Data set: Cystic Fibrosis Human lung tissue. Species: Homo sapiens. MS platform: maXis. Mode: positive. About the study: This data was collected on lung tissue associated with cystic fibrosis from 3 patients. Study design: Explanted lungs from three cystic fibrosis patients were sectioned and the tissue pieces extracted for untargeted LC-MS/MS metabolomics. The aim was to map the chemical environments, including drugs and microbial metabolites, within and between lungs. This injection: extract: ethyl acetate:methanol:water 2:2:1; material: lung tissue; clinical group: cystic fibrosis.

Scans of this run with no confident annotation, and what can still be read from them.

{"title": "F1", "selected_ion_mz": 529.3992, "rt_sec": 219, "msms": [[142.086, 6, "C7H12NO2+"], [253.189, 3, "C14H25N2O2+"], [340.255, 8], [358.272, 7, "C23H36NO2+"], [376.282, 9, "C23H38NO3+"], [413.314, 10, "C26H41N2O2+"], [414.315, 6, "C30H40N+"], [487.353, 23, "C29H47N2O4+"], [488.349, 11], [489.342, 4], [529.398, 100, "C32H53N2O4+ precursor"]]}
Result: Likely Rocuronium, C=CC[N+]1(C2CC3C4CCC5CC(O)C(N6CCOCC6)CC5(C)C4CCC3(C)C2OC(C)=O)CCCC1 (C32H53N2O4, [M]+). Class: Steroids and steroid derivatives.
Structure candidates for C32H53N2O4 [M]+, most likely first: 89% Rocuronium, C=CC[N+]1(C2CC3C4CCC5CC(O)C(N6CCOCC6)CC5(C)C4CCC3(C)C2OC(C)=O)CCCC1; 11% not listed

{"title": "F2", "selected_ion_mz": 311.0807, "rt_sec": 270, "msms": [[108.044, 28, "C6H6NO+"], [141.053, 4], [154.061, 5, "C6H8N3O2+"], [155.068, 6], [156.011, 14, "C6H6NO2S+"], [156.077, 51, "C6H10N3O2+"], [157.079, 5], [172.072, 2, "C6H10N3O3+"], [173.057, 7, "C6H9N2O4+"], [218.023, 9, "C6H8N3O4S+"], [230.077, 3], [245.102, 10, "C12H13N4O2+"], [311.080, 100, "C12H15N4O4S+ precursor"]]}
Result: Likely Sulfadimethoxine, COc1cc(NS(=O)(=O)c2ccc(N)cc2)nc(OC)n1 (C12H14N4O4S, [M+H]+). Class: Benzene and substituted derivatives.
Structure candidates for C12H14N4O4S [M+H]+, most likely first: 78% Sulfadimethoxine, COc1cc(NS(=O)(=O)c2ccc(N)cc2)nc(OC)n1; 9% sulphamoprine, COc1cc(OC)nc(NS(=O)(=O)c2ccc(N)cc2)n1; 5% Sulfadoxine, COc1ncnc(NS(=O)(=O)c2ccc(N)cc2)c1OC; 8% not listed

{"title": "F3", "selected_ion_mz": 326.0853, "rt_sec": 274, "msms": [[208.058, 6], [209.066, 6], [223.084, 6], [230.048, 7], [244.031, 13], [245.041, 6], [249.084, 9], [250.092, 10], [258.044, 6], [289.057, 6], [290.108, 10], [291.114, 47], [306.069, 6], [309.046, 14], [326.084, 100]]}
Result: C18H13ClFN3, seen as [M+H]+; assigned to Midazolam, Cc1ncc2n1-c1ccc(Cl)cc1C(c1ccccc1F)=NC2.

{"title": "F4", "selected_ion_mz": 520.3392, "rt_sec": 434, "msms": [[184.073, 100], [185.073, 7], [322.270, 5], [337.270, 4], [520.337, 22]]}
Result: Likely the lipid LPC 18:2 (C26H50NO7P, [M+H]+).

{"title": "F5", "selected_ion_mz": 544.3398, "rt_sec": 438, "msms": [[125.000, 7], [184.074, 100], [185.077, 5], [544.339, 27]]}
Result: A weak lead: LPC 20:4, C28H50NO7P, [M+H]+.

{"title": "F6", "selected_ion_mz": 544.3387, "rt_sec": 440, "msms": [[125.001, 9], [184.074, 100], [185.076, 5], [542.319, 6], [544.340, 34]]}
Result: A weak lead: LPC 20:4, C28H50NO7P, [M+H]+.

{"title": "F7", "selected_ion_mz": 518.3208, "rt_sec": 450, "msms": [[95.086, 4, "C7H11+"], [104.104, 4], [146.981, 21], [184.072, 11], [219.219, 3], [239.236, 2, "C16H31O+"], [257.244, 3], [313.274, 15, "C19H37O3+"], [314.272, 6], [459.245, 37, "C21H41NaO7P+"], [460.246, 7], [518.321, 100, "C24H50NNaO7P+ precursor"]]}
Result: A weak lead: LPC 16:0, C24H50NO7P, [M+Na]+.

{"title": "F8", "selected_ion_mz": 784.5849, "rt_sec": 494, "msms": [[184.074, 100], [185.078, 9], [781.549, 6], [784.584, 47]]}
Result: Ion C44H83NO8P+, likely [M+H]+ of C44H82NO8P; structure open. Class: Glycerophospholipids.

{"title": "F9", "selected_ion_mz": 510.3912, "rt_sec": 518, "msms": [[104.107, 28, "C5H14NO+"], [105.109, 9], [125.000, 20], [166.062, 3, "C5H13NO3P+"], [184.073, 51], [341.305, 27, "C21H41O3+"], [342.303, 3], [477.298, 3], [510.392, 100, "C26H57NO6P+ precursor"]]}
Result: Likely the lipid LPC O-18:0 (C26H56NO6P, [M+H]+).

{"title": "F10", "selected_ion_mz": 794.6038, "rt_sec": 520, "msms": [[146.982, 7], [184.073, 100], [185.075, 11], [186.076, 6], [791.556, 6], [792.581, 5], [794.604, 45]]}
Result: Ion C46H85NO7P+, likely [M+H]+ of C46H84NO7P; structure open. Class: Glycerophospholipids. This scan alone may not settle the call.

{"title": "F11", "selected_ion_mz": 780.5520, "rt_sec": 574, "msms": [[124.998, 4], [146.983, 13], [184.073, 100], [185.073, 5], [389.299, 6], [575.504, 11], [576.495, 5], [597.483, 10], [598.484, 7], [721.478, 5, "C39H71NaO8P+"], [780.551, 34, "C42H80NNaO8P+ precursor"]]}
Result: Best ion formula, uncertain: C42H80NNaO8P+. Class: Glycerophospholipids.

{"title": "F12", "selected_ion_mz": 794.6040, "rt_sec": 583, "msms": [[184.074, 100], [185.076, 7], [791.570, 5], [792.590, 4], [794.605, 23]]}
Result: Best ion formula, uncertain: C46H85NO7P+. Class: Glycerophospholipids.

{"title": "F13", "selected_ion_mz": 790.5688, "rt_sec": 594, "msms": [[125.003, 7], [146.981, 12], [184.073, 100], [185.077, 6], [585.522, 4], [603.532, 12], [604.532, 6], [605.552, 7], [607.512, 4, "C41H67O3+"], [787.591, 8], [788.546, 7], [790.566, 41, "C44H82NNaO7P+ precursor"]]}
Result: Best ion formula, uncertain: C44H82NNaO7P+. Class: Glycerophospholipids.

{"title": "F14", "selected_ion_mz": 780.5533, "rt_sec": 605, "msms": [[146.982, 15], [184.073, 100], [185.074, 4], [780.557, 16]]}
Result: Best ion formula, uncertain: C42H80NNaO8P+. Class: Glycerophospholipids.

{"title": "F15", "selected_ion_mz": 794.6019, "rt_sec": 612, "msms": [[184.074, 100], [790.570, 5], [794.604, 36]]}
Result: Best ion formula, uncertain: C46H85NO7P+. Class: Glycerophospholipids.

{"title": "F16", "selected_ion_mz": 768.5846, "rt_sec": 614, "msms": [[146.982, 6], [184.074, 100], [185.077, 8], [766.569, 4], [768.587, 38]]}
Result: Composition C44H83NO7P+; not identified further. Class: Glycerophospholipids.

{"title": "F17", "selected_ion_mz": 816.5864, "rt_sec": 614, "msms": [[146.982, 11], [184.073, 100], [185.074, 11], [613.534, 5], [633.515, 10], [634.521, 4], [757.515, 10, "C43H75NaO7P+"], [812.539, 6], [812.616, 9], [813.606, 11], [813.670, 9], [814.556, 6], [814.629, 5], [814.682, 18], [816.586, 79, "C46H84NNaO7P+ precursor"]]}
Result: Best ion formula, uncertain: C46H84NNaO7P+. This scan alone may not settle the call.

{"title": "F18", "selected_ion_mz": 742.5679, "rt_sec": 624, "msms": [[146.981, 7], [184.074, 100], [603.535, 7, "C39H71O4+"], [740.551, 11], [742.570, 23, "C42H81NO7P+ precursor"]]}
Result: Ion C42H81NO7P+, likely [M+H]+ of C42H80NO7P; structure open. Class: Glycerophospholipids. This scan alone may not settle the call.

{"title": "F19", "selected_ion_mz": 790.5700, "rt_sec": 625, "msms": [[125.001, 4], [146.983, 17], [184.074, 100], [185.080, 5], [603.531, 13], [604.541, 5], [605.548, 6, "C39H73O4+"], [606.550, 5], [731.503, 6, "C43H72O7P+"], [786.592, 5], [787.589, 4], [788.557, 6], [790.567, 34, "C46H81NO7P+ precursor"]]}
Result: A weak lead: PC O-38:7, C46H80NO7P, [M+H]+. This scan alone may not settle the call.
